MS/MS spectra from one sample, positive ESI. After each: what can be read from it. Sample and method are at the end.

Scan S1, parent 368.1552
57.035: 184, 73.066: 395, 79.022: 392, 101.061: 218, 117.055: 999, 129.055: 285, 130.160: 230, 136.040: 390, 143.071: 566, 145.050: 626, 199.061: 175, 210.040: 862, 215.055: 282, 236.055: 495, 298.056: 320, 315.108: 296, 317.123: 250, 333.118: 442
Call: Best ion formula, uncertain: C14H26NO10+. This scan alone may not settle the call. Retention 2.4 min.
Annotated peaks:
  m/z 57.035 C3H5O+
  m/z 73.066 C4H9O+
  m/z 101.061 C5H9O2+
  m/z 117.055 C5H9O3+
  m/z 129.055 C6H9O3+
  m/z 145.050 C6H9O4+
  m/z 199.061 C9H11O5+
  m/z 236.055 C11H10NO5+
  m/z 315.108 C14H19O8+ loss of 2 H2O + NH3
  m/z 333.118 C14H21O9+ loss of H2O + NH3

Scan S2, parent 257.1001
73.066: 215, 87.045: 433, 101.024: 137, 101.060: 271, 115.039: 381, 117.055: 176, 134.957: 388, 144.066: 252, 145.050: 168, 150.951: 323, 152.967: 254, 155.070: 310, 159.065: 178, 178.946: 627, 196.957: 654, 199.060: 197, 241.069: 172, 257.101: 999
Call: Fragments with one fitting formula: 117.055 C5H9O3+, 115.039 C5H7O3+, 101.060 C5H9O2+, 101.024 C4H5O3+, 87.045 C4H7O2+, 73.066 C4H9O+. Retention 2.4 min.

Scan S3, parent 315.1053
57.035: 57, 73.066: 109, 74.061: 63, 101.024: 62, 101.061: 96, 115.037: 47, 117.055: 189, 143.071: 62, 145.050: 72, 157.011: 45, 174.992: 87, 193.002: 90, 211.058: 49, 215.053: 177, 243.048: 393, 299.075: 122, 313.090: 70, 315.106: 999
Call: Fragments with one fitting formula: 117.055 C5H9O3+, 101.061 C5H9O2+, 101.024 C4H5O3+, 74.061 C3H8NO+, 73.066 C4H9O+, 57.035 C3H5O+. Retention 2.4 min.

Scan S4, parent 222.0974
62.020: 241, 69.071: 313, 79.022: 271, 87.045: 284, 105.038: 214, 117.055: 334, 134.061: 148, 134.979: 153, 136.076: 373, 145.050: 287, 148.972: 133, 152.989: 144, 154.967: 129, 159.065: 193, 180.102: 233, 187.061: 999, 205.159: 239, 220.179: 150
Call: Likely formula C8H12O6 ([M+NH4]+, ion C8H16NO6+). Retention 2.4 min.

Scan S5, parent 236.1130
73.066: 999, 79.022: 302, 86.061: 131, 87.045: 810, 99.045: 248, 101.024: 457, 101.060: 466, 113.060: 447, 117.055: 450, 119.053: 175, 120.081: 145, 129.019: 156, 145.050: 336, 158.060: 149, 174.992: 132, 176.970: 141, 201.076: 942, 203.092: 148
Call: Likely formula C9H14O6 ([M+NH4]+, ion C9H18NO6+). Retention 2.4 min.
Annotated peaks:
  m/z 73.066 C4H9O+
  m/z 87.045 C4H7O2+
  m/z 99.045 C5H7O2+
  m/z 101.024 C4H5O3+
  m/z 101.060 C5H9O2+
  m/z 113.060 C6H9O2+
  m/z 117.055 C5H9O3+
  m/z 129.019 C5H5O4+
  m/z 145.050 C6H9O4+ loss of C3H9NO2
  m/z 201.076 C9H13O5+ loss of H2O + NH3

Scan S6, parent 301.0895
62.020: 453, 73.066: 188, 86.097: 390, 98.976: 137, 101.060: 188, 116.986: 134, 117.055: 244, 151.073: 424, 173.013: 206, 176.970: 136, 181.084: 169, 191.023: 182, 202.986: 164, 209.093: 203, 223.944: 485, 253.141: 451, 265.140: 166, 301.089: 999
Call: Fragments with one fitting formula: 117.055 C5H9O3+, 101.060 C5H9O2+, 86.097 C5H12N+, 73.066 C4H9O+. Retention 2.4 min.

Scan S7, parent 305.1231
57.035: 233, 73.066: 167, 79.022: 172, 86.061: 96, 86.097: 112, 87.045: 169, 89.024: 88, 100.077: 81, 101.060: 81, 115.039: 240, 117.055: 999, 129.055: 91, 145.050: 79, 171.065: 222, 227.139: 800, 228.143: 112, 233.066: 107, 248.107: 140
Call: Fragments with one fitting formula: 117.055 C5H9O3+, 115.039 C5H7O3+, 101.060 C5H9O2+, 100.077 C5H10NO+, 89.024 C3H5O3+, 87.045 C4H7O2+, 86.097 C5H12N+, 86.061 C4H8NO+, 73.066 C4H9O+. Retention 2.4 min.

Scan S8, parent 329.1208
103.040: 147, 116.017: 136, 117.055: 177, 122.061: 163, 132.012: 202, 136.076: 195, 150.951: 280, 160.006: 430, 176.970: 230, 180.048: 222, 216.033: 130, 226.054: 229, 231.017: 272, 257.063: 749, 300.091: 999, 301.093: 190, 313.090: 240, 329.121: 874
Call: Best ion formula, uncertain: C13H22NaO8+. Another ion of the same compound would help confirm this. Some main peaks are unassigned, so the spectrum may be mixed. Retention 2.4 min.

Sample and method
Source: Fusarium fujikuroi
Mass spectrometer: Q Exactive
Material: culture extract
Treatment: unconditioned medium control
Medium: high-nitrogen ICI medium (60 mM NH4NO3)
Study: Fusarium
